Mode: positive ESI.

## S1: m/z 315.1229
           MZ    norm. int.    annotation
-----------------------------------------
       74.060            10
       82.065             2
       95.086             3
       97.065             2
       98.060             3
      101.060             3
      105.034            11      C7H5O+
      107.086             4
      109.102             3
      111.081             2
      121.101             4
      123.081             4     C8H11O+
      123.117             3
      128.071            15
      146.081            20
      149.060           100     C9H9O2+
      150.063             6
      165.128             4
      183.139             2
Annotation: [M+H]+ of C18H18O5; a weak lead is Diethylene glycol dibenzoate, O=C(OCCOCCOC(=O)c1ccccc1)c1ccccc1 or something close to it. Eluted at 299 s.
Structure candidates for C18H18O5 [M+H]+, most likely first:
- 43% Diethylene glycol dibenzoate, O=C(OCCOCCOC(=O)c1ccccc1)c1ccccc1
- 57% other

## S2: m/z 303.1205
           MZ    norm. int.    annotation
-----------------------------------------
       51.017             3
       56.079             4
       71.050             4      C4H7O+
       81.070             6       C6H9+
       95.086             5      C7H11+
       95.889             4
       99.044             6     C5H7O2+
      101.060             6     C5H9O2+
      109.101             8      C8H13+
      113.060             8     C6H9O2+
      121.102             4      C9H13+
      123.081             8     C8H11O+
      123.117            10      C9H15+
      127.075             4    C7H11O2+
      149.060            10     C9H9O2+
      163.076             5   C10H11O2+
      167.108             8   C10H15O2+
      169.087             5    C9H13O3+
      303.121           100 C15H20NaO5+ (precursor)
Annotation: Ion formula probably C15H20NaO5+. Eluted at 295 s.
Structure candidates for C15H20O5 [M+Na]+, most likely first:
- 14% 7-(3,4-dimethoxyphenyl)-7-oxoheptanoic acid, COc1ccc(C(=O)CCCCCC(=O)O)cc1OC
- 4% 7-(2,3-dimethoxyphenyl)-7-oxoheptanoic acid, COc1cccc(C(=O)CCCCCC(=O)O)c1OC
- 82% other

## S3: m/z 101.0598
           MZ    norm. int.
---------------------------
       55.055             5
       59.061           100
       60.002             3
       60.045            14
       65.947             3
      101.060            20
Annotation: Composition C5H9O2+; not identified further. Some main peaks are unassigned, so the spectrum may be mixed. Eluted at 296 s.

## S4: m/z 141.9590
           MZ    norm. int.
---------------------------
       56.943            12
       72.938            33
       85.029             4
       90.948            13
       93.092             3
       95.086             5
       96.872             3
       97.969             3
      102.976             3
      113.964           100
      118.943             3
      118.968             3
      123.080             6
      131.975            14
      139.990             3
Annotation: Likely inorganic or metal-containing ion. Eluted at 295 s.

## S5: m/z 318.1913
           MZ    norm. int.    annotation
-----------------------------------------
       55.018            16      C3H3O+
       69.070             4
       81.070             7       C6H9+
       95.086             5      C7H11+
       97.065            11      C6H9O+
       97.101             3
       99.044             8     C5H7O2+
      101.060             9     C5H9O2+
      107.086             3
      107.967             6
      109.065             5      C7H9O+
      109.102             6      C8H13+
      111.081             4
      113.060           100     C6H9O2+
      115.076             5    C6H11O2+
      121.102             7      C9H13+
      123.080             6     C8H11O+
      123.117             4
      137.097             3
      139.112             4
      149.096             6    C10H13O+
      163.149            14     C12H19+
      177.092             9
      181.159             3
      209.118            10   C12H17O3+
      237.113             7 C13H17O4+ (C2H11NO2 lost)
      241.142             4
      256.263             4
Annotation: C15H28NO6+; most likely C15H24O6 as [M+NH4]+. No structure assigned. Eluted at 292 s.

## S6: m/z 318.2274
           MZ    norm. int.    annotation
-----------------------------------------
       55.055            11       C4H7+
       56.050            14
       57.034            18      C3H5O+
       67.055            24       C5H7+
       69.070             8       C5H9+
       81.070            59       C6H9+
       83.050             8      C5H7O+
       83.086            18      C6H11+
       84.045            19
       85.065            21      C5H9O+
       93.070            12       C7H9+
       95.086            14      C7H11+
       97.065            20      C6H9O+
       97.101             8      C7H13+
       99.044            11     C5H7O2+
       99.081            39     C6H11O+
      101.060            10     C5H9O2+
      107.085            29      C8H11+
      107.967             8
      109.101            14      C8H13+
      121.101            21      C9H13+
      122.109            10
      123.081            10     C8H11O+
      123.117            42      C9H15+
      125.096            16     C8H13O+
      135.117            12     C10H15+
      163.148           100     C12H19+
      181.159            60    C12H21O+
Annotation: C16H32NO5+; most likely C16H28O5 as [M+NH4]+. No structure assigned. Eluted at 306 s.

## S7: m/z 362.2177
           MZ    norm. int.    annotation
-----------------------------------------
       55.055            14       C4H7+
       57.034            15      C3H5O+
       59.050             9      C3H7O+
       67.055            13       C5H7+
       69.070            11       C5H9+
       71.049            11      C4H7O+
       73.065            14      C4H9O+
       81.070             8       C6H9+
       83.049             7      C5H7O+
       85.065             8      C5H9O+
       95.086            15      C7H11+
       97.065            57      C6H9O+
       99.044            60     C5H7O2+
       99.081             8     C6H11O+
      101.060            25     C5H9O2+
      105.034            18      C7H5O+
      106.037             7
      107.967           100
      109.065             7      C7H9O+
      111.081            24     C7H11O+
      113.060            21     C6H9O2+
      115.075            14    C6H11O2+
      121.101             8      C9H13+
      123.081            18     C8H11O+
      131.071            14    C6H11O3+
      141.091             8    C8H13O2+
      163.076            27   C10H11O2+
      164.079            23
Annotation: Ion formula probably C17H32NO7+. Eluted at 289 s.

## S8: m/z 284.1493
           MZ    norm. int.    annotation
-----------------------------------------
       59.050             4      C3H7O+
       87.044            24     C4H7O2+
      105.034            39      C7H5O+
      163.076           100   C10H11O2+
      164.079             6
Annotation: Ion formula probably C14H22NO5+. The call may need more than this one scan. Eluted at 291 s.
Structure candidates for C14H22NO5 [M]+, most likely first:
- 13% COc1cc(C(=O)OCC[N+](C)(C)C)cc(OC)c1O (in silico)
- 87% other

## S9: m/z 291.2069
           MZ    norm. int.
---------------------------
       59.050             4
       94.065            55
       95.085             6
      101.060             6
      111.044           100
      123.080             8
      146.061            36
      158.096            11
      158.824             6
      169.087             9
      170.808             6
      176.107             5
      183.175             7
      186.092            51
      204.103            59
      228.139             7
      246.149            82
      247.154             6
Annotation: Ranked ion formulas (unconfirmed): C17H27N2O2+ 0.80. The first would be C17H26N2O2 as [M+H]+. Assuming C17H27N2O2+: fragments: 246.149 C15H20NO2+, 228.139 C15H18NO+, 204.103 C12H14NO2+, 183.175 C12H23O+, 176.107 C11H14NO+, 158.096 C11H12N+, 146.061 C9H8NO+, 123.080 C8H11O+, 111.044 C6H7O2+, 101.060 C5H9O2+, 95.085 C7H11+, 94.065 C6H8N+, 59.050 C3H7O+. Losses from the precursor: C2H7N to 246.149. Eluted at 303 s.

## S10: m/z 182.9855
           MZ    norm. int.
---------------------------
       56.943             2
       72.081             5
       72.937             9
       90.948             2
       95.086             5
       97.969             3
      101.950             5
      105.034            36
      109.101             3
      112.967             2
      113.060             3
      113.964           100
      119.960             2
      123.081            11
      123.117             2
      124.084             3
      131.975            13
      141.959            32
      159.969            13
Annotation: Likely inorganic or metal-containing ion. Eluted at 296 s.

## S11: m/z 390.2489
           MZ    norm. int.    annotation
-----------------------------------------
       52.001             4
       57.070            11       C4H9+
       71.086            18      C5H11+
       95.086            11      C7H11+
       97.065            14      C6H9O+
       99.044            11     C5H7O2+
      101.060             7     C5H9O2+
      107.086            11      C8H11+
      107.967            16
      109.065             6      C7H9O+
      113.060             7     C6H9O2+
      123.081             9     C8H11O+
      149.024           100     C8H5O3+
      169.086             6    C9H13O3+
      315.764             5
Annotation: Ion formula probably C19H36NO7+. This scan alone may not settle the call. Eluted at 291 s.

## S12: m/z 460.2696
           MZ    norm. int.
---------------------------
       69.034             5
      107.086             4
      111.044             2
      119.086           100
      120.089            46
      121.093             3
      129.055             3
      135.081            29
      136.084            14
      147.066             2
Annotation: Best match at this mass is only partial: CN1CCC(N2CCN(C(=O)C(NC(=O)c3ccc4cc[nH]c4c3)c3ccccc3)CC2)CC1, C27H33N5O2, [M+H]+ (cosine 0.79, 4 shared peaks). Fragments with one fitting formula: 135.081 C9H11O+, 119.086 C9H11+, 69.034 C4H5O+. Eluted at 304 s.

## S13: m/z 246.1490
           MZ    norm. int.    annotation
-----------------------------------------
       94.065            35      C6H8N+
       95.069             4
      111.044           100     C6H7O2+
      112.048            12
      124.087             3
      146.060            18     C9H8NO+
      147.064             4
      158.097             6 C11H12N+ (C4H8O2 lost)
      159.100             2
      186.092            16 C12H12NO+ (C3H8O lost)
      187.095             4
      204.103            13 C12H14NO2+ (C3H6 lost)
      205.106             3
      246.149             4 C15H20NO2+ (precursor)
Annotation: C15H20NO2+; most likely C15H19NO2 as [M+H]+. No structure assigned. Eluted at 303 s.

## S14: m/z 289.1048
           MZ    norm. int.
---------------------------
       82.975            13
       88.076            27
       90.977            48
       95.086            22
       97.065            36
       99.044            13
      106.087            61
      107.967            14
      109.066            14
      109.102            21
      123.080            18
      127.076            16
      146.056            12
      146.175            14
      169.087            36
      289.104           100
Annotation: Fragments with one fitting formula: 127.076 C7H11O2+, 109.102 C8H13+, 109.066 C7H9O+, 106.087 C4H12NO2+, 95.086 C7H11+, 88.076 C4H10NO+. Eluted at 291 s.

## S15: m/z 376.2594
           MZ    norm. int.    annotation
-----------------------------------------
       57.070             5       C4H9+
       77.000             1
       97.065             1      C6H9O+
      160.035             1
      209.129             5 C11H17N2O2+
      275.174             2
      292.202             5 C16H26N3O2+ (C5H8O lost)
      293.184             9
      294.190             4
      302.187            16 C17H24N3O2+ (C4H10O lost)
      303.189             6
      358.250             3 C21H32N3O2+ (H2O lost)
      376.260           100 C21H34N3O3+ (precursor)
Annotation: Likely CC(C)(C)C(=O)Nc1cc(NC(=O)C(C)(C)C)cc(NC(=O)C(C)(C)C)c1 (C21H33N3O3, [M+H]+). Likely class: Benzene and substituted derivatives. Eluted at 294 s.
Structure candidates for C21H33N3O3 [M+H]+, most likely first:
- 76% CC(C)(C)C(=O)Nc1cc(NC(=O)C(C)(C)C)cc(NC(=O)C(C)(C)C)c1
- 24% other

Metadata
Species: Homo sapiens
Instrument: Q Exactive
Treatment: no bleaching (control)
Material: tooth crown (enamel and dentin)
Method: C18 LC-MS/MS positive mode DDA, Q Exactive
Title: phase 3 300 human teeth samples
Accession: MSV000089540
